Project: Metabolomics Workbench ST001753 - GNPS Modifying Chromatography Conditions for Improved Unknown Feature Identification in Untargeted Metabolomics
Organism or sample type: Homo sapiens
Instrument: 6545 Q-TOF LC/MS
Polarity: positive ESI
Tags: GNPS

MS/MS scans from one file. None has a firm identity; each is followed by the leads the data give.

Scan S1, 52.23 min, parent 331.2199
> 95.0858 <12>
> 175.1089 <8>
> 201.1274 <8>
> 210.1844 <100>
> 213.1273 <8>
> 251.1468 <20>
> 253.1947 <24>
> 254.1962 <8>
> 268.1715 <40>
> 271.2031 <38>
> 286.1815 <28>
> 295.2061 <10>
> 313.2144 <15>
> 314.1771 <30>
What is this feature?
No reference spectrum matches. No formula scored well. Low-mass fragments fit 95.0858 C7H11+.

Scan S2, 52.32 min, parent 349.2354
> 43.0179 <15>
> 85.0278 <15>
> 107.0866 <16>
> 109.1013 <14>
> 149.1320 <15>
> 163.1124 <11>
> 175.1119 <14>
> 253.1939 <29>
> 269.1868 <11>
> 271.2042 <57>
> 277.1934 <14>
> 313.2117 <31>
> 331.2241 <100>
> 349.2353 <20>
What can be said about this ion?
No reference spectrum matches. Formula candidates: C19H34NaO4+, score 0.41. Mass differences fit H2O to 331.2241. Low-mass fragments fit 149.1320 C11H17+, 109.1013 C8H13+, 85.0278 C4H5O2+, 43.0179 C2H3O+.

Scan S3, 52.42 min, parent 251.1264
> 69.0340 <41> (C4H5O+ (C10H14O3 lost))
> 81.0336 <6> (C5H5O+ (C9H14O3 lost))
> 97.0636 <6> (C6H9O+ (C8H10O3 lost))
> 99.0446 <9> (C5H7O2+ (C9H12O2 lost))
> 121.0269 <12>
> 123.0791 <12>
> 137.0026 <6>
> 149.0594 <100> (C9H9O2+ (C5H10O2 lost))
> 149.0932 <7>
> 166.0627 <8>
> 188.9223 <6>
> 205.1201 <54>
> 233.1163 <23> (C14H17O3+ (H2O lost))
> 233.1519 <6>
Best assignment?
Best ion formula, uncertain: C14H19O4+. Another ion of the same compound would help confirm this. Confidence 0.70.

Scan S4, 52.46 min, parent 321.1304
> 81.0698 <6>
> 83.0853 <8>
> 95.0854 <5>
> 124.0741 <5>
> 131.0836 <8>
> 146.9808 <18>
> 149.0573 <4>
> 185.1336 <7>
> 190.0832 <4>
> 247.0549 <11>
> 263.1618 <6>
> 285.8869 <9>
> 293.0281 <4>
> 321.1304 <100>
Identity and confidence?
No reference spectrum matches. No formula scored well. Low-mass fragments fit 95.0854 C7H11+, 83.0853 C6H11+, 81.0698 C6H9+.

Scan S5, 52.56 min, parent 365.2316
> 81.0723 <8>
> 97.1005 <10> (C7H13+)
> 145.0990 <12>
> 149.1309 <9>
> 209.1308 <10>
> 225.1638 <14>
> 243.1731 <16> (C17H23O+ (C4H10O4 lost))
> 251.1800 <10> (C19H23+ (C2H10O5 lost))
> 269.1905 <16> (C19H25O+ (C2H8O4 lost))
> 293.1845 <14>
> 299.1991 <15> (C20H27O2+ (CH6O3 lost))
> 311.2007 <30> (C21H27O2+ (3 H2O lost))
> 329.2098 <100> (C21H29O3+ (2 H2O lost))
> 347.2142 <31>
Identity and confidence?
Likely formula C21H32O5 ([M+H]+, ion C21H33O5+). Class: Steroids and steroid derivatives. Confidence 0.88.
Chance of each structure for C21H32O5 [M+H]+: Tetrahydrocortisone, CC12CCC(O)CC1CCC1C2C(=O)CC2(C)C1CCC2(O)C(=O)CO, p=28% | 5beta-dihydrocortisol, CC12CCC(=O)CC1CCC1C2C(O)CC2(C)C1CCC2(O)C(=O)CO, p=11% | 20alpha-Dihydrocortisol, CC12CCC(=O)C=C1CCC1C2C(O)CC2(C)C1CCC2(O)C(O)CO, p=10% | not listed, p=51%

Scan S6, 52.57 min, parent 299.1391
> 45.0340 <11> (C2H5O+)
> 55.0544 <8> (C4H7+)
> 121.0647 <8> (C8H9O+ (C9H10N2O2 lost))
> 179.0689 <7> (C10H11O3+ (C7H8N2 lost))
> 207.1009 <6> (C12H15O3+ (C5H4N2 lost))
> 212.1292 <17>
> 221.1178 <7> (C13H17O3+ (C4H2N2 lost))
> 225.1016 <11> (C14H13N2O+ (C3H6O2 lost))
> 239.1165 <9> (C15H15N2O+ (C2H4O2 lost))
> 240.1222 <7>
> 257.1307 <7>
> 271.1430 <40> (C16H19N2O2+ (CO lost))
> 284.1132 <7>
> 299.1379 <100> (C17H19N2O3+ precursor)
What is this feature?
Best ion formula, uncertain: C17H19N2O3+. Confidence 0.80.

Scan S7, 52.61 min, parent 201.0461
> 108.0428 <2>
> 165.0699 <54> (C13H9+ (HCl lost))
> 166.0771 <100> (C13H10+•)
> 201.0457 <19> (C13H10Cl+ precursor)
Identity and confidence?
[M+H-H2O]+ of C13H11ClO; best candidate, uncertain: 4-Chlorobenzhydrol, OC(c1ccccc1)c1ccc(Cl)cc1. Class: Benzene and substituted derivatives. Confidence 0.55.
Chance of each structure for C13H11ClO [M+H-H2O]+: 4-Chlorobenzhydrol, OC(c1ccccc1)c1ccc(Cl)cc1, p=55% | not listed, p=45%

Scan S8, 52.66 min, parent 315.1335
> 85.0296 <13>
> 135.1177 <18>
> 148.0776 <5>
> 159.1153 <5>
> 161.1293 <6>
> 169.1012 <7> (C13H13+ (C4H6N2O4 lost))
> 187.1110 <5> (C13H15O+ (C4H4N2O3 lost))
> 269.1286 <60> (C16H17N2O2+ (CH2O2 lost))
> 279.2124 <8>
> 282.0976 <9>
> 287.1376 <24> (C16H19N2O3+ (CO lost))
> 297.1214 <84> (C17H17N2O3+ (H2O lost))
> 297.2201 <9>
> 315.1323 <100> (C17H19N2O4+ precursor)
Identity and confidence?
Likely formula C17H18N2O4 ([M+H]+, ion C17H19N2O4+). Confidence 0.80.

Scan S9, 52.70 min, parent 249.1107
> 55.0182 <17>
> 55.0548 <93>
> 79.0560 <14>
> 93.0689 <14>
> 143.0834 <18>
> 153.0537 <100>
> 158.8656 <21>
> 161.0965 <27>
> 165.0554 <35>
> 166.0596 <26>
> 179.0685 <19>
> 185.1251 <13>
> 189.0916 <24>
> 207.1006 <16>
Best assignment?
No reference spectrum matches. No formula scored well. Mass differences fit C2H2O to 207.1006. Low-mass fragments fit 93.0689 C7H9+, 55.0548 C4H7+, 55.0182 C3H3O+.

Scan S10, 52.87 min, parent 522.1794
> 84.0817 <3>
> 86.0961 <12> (C5H12N+)
> 112.0760 <14> (C6H10NO+)
> 219.0466 <13> (C12H11O2S+)
> 233.0638 <4>
> 261.0551 <19> (C17H9O3+)
> 303.0667 <3>
> 346.1462 <100> (C19H24NO3S+ (C6H8O6 lost))
> 347.1498 <9>
> 388.1549 <6>
> 389.1597 <3>
> 437.0906 <3>
> 504.1732 <5>
> 522.1791 <12> (C25H32NO9S+ precursor)
What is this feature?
Best ion formula, uncertain: C25H32NO9S+. Confidence 0.71.

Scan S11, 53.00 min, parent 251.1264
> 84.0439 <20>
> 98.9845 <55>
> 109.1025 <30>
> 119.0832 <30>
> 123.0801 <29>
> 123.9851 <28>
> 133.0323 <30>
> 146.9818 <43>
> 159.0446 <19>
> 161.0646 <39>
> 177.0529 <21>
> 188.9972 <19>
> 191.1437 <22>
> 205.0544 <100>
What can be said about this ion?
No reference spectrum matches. No formula scored well. Mass differences fit C5H8O4 to 119.0832. Low-mass fragments fit 123.0801 C8H11O+, 84.0439 C4H6NO+.

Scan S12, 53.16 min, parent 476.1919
> 86.0966 <12> (C5H12N+)
> 112.0753 <44> (C6H10NO+)
> 113.0225 <3>
> 141.0713 <3>
> 164.1058 <3>
> 169.0668 <6>
> 173.0586 <5> (C11H9O2+)
> 187.0727 <6>
> 207.0989 <3>
> 215.0697 <41> (C13H11O3+)
> 300.1590 <100> (C18H22NO3+ (C6H8O6 lost))
> 301.1638 <10>
> 414.0566 <3>
> 476.1908 <11> (C24H30NO9+ precursor)
Best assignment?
Likely formula C24H29NO9 ([M+H]+, ion C24H30NO9+). Confidence 0.83.

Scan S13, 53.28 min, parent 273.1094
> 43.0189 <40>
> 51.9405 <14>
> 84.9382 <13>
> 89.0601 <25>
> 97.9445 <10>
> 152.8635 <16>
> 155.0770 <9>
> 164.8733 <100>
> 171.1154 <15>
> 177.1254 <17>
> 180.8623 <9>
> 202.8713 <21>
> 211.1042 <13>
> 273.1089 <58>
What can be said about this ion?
The ion is C14H18NaO4+. Another ion of the same compound would help confirm this.

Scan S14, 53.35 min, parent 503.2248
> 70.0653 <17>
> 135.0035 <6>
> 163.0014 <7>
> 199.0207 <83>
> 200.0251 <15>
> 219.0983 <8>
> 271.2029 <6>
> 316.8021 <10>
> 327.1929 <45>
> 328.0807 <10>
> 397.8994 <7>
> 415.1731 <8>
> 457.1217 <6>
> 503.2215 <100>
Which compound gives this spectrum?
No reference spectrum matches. No formula scored well. Mass differences fit C6H8O6 to 327.1929. Low-mass fragments fit 70.0653 C4H8N+.

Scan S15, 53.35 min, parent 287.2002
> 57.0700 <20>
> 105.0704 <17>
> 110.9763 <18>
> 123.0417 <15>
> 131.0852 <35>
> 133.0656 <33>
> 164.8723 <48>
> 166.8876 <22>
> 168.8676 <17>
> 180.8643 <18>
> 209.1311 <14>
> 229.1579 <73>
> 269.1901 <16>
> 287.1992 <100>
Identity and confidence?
The ion is C19H27O2+. Much of the strong signal is not assigned to this ion.

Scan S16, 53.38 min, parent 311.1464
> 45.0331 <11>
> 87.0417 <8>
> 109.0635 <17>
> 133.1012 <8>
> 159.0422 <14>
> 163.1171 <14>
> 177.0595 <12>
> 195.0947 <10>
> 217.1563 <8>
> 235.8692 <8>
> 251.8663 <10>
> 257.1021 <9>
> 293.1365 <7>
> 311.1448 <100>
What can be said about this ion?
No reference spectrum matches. No formula scored well. Low-mass fragments fit 133.1012 C10H13+, 45.0331 C2H5O+.

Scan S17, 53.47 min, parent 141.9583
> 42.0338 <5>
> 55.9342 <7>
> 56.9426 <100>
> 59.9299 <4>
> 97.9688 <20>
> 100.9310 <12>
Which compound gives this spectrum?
Likely inorganic or metal-containing ion. Confidence 0.80.

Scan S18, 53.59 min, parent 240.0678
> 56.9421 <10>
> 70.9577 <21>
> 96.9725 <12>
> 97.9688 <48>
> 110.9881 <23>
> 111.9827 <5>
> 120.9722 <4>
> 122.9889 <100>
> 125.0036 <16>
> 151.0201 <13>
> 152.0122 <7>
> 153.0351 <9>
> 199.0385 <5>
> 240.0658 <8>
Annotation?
Reads as iron adduct ion (FeC10H18NO2+). Confidence 0.81.

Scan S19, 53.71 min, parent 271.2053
> 79.0528 <27>
> 81.0697 <53> (C6H9+ (C13H18O lost))
> 97.0648 <100> (C6H9O+ (C13H18 lost))
> 119.0847 <45> (C9H11+ (C10H16O lost))
> 135.1145 <28>
> 145.0992 <44>
> 147.1149 <44>
> 159.1152 <38>
> 175.1463 <27>
> 197.1312 <35> (C15H17+ (C4H10O lost))
> 213.1621 <31>
> 227.1755 <38>
> 253.1933 <100> (C19H25+ (H2O lost))
> 271.2036 <77> (C19H27O+ precursor)
What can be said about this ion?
The ion is C19H27O+. Class: Steroids and steroid derivatives. This scan alone may not settle the call. Confidence 0.98.
Chance of each structure: Dehydroepiandrosterone, CC12CCC3C(CC=C4CC(O)CCC43C)C1CCC2=O as [M+H-H2O]+, p=30% | CC12CCCC=C1CCC1C2=CCC2(C)C(=O)CCC12 as [M+H]+, p=6% | CC12CCC3C(C(O)C=C4CCCCC43C)C1CCC2=O as [M+H-H2O]+, p=5% | CC12CCC3C(CC=C4CCCC(O)C43C)C1CCC2=O as [M+H-H2O]+, p=3% | CC12CCC3C(CC=C4CCC(O)CC43C)C1CCC2=O as [M+H-H2O]+, p=3% | not listed, p=53%

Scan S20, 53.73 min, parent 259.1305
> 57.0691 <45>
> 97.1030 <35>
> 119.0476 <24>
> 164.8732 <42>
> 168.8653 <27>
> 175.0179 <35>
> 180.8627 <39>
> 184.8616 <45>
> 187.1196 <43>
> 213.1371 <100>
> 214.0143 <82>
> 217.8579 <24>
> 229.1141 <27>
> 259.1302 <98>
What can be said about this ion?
The ion is C14H20NaO3+. Another ion of the same compound would help confirm this. Much of the strong signal is not assigned to this ion.

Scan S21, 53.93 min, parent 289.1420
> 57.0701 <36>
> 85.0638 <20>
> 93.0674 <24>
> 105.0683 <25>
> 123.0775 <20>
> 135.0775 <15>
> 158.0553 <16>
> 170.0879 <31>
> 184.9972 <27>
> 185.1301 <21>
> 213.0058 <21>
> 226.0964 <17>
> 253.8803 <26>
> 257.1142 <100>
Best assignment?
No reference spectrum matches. No formula scored well. Mass differences fit CH4O to 257.1142. Low-mass fragments fit 57.0701 C4H9+.

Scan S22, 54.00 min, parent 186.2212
> 41.0394 <46> (C3H5+ (C9H23N lost))
> 52.9489 <10>
> 55.9345 <11>
> 57.0698 <77> (C4H9+ (C8H19N lost))
> 70.0646 <5>
> 72.9366 <8>
> 74.0969 <37> (C4H12N+ (C8H16 lost))
> 81.0692 <13>
> 86.0980 <7>
> 96.9227 <7>
> 98.9875 <5>
> 128.1445 <6>
> 130.1581 <82> (C8H20N+ (C4H8 lost))
> 186.2212 <100> (C12H28N+ precursor)
What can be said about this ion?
Best ion formula, uncertain: C12H28N+. This spectrum alone may not be enough to confirm it. Confidence 0.84.

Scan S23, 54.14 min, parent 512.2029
> 120.0430 <2>
> 148.0744 <2>
> 242.8625 <3>
> 285.1217 <2>
> 313.1155 <3>
> 319.1300 <3>
> 407.1157 <7>
> 448.1837 <4>
> 466.1966 <12> (C25H28N3O6+ (CH2O2 lost))
> 476.1815 <23> (C26H26N3O6+ (2 H2O lost))
> 484.1969 <2>
> 494.1912 <100> (C26H28N3O7+ (H2O lost))
> 495.1935 <12>
> 512.2018 <14> (C26H30N3O8+ precursor)
Which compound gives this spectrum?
Likely formula C26H29N3O8 ([M+H]+, ion C26H30N3O8+). Confidence 0.70.

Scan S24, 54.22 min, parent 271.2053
> 93.0701 <43> (C7H9+ (C12H18O lost))
> 95.0856 <52> (C7H11+ (C12H16O lost))
> 97.0645 <50> (C6H9O+ (C13H18 lost))
> 107.0852 <76> (C8H11+ (C11H16O lost))
> 109.1016 <45> (C8H13+ (C11H14O lost))
> 119.0860 <51> (C9H11+ (C10H16O lost))
> 145.1009 <67> (C11H13+ (C8H14O lost))
> 147.1159 <52> (C11H15+ (C8H12O lost))
> 157.1002 <50> (C12H13+ (C7H14O lost))
> 159.1161 <45> (C12H15+ (C7H12O lost))
> 197.1317 <41> (C15H17+ (C4H10O lost))
> 213.1629 <80> (C16H21+ (C3H6O lost))
> 253.1929 <100>
> 271.2054 <95> (C19H27O+ precursor)
What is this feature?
The ion is C19H27O+. Class: Steroids and steroid derivatives. Confidence 1.00.

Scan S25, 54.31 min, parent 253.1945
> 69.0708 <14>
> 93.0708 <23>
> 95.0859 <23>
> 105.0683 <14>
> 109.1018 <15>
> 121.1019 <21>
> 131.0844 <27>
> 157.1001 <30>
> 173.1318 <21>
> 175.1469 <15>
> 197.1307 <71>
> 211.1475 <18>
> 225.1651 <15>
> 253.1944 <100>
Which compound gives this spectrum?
The ion is C19H25+. Another ion of the same compound would help confirm this.

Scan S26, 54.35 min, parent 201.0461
> 43.0177 <4>
> 67.9385 <3>
> 80.0503 <4>
> 84.9601 <6>
> 87.0538 <3>
> 108.0440 <5>
> 115.0529 <3>
> 124.8958 <3>
> 128.8696 <2>
> 151.8635 <3>
> 165.0695 <59> (C13H9+ (HCl lost))
> 166.0775 <100> (C13H10+•)
> 168.8658 <5>
> 201.0449 <19> (C13H10Cl+ precursor)
Annotation?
Best ion formula, uncertain: C13H10Cl+. This spectrum alone may not be enough to confirm it. Confidence 0.82.
Chance of each structure for C13H11ClO [M+H-H2O]+: 4-Chlorobenzhydrol, OC(c1ccccc1)c1ccc(Cl)cc1, p=29% | (2-chlorophenyl)(phenyl)methanol, OC(c1ccccc1)c1ccccc1Cl, p=16% | not listed, p=55%

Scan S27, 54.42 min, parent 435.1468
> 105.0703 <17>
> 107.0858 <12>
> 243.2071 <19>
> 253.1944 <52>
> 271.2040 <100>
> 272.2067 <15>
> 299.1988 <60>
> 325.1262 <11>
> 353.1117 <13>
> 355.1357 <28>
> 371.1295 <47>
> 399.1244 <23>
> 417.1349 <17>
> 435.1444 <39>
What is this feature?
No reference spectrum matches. Formula candidates: C22H27O7S+, score 0.41. Mass differences fit H2O to 417.1349, 2 H2O to 399.1244, CH2O2 + H2O to 371.1295. Low-mass fragments fit 107.0858 C8H11+, 105.0703 C8H9+.

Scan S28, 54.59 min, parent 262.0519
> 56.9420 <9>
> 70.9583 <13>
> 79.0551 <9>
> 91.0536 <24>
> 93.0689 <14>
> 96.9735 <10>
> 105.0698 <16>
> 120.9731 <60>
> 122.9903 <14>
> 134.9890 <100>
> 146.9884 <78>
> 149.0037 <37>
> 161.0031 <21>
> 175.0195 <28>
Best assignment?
Reads as iron adduct ion (FeC12H16NO2+). Confidence 0.82.

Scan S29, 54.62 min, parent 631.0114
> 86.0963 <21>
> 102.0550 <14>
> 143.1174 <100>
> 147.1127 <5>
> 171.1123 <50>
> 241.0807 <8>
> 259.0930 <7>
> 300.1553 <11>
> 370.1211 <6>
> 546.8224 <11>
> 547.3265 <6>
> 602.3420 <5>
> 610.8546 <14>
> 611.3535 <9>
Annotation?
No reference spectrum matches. No formula scored well. Low-mass fragments fit 102.0550 C4H8NO2+, 86.0963 C5H12N+.
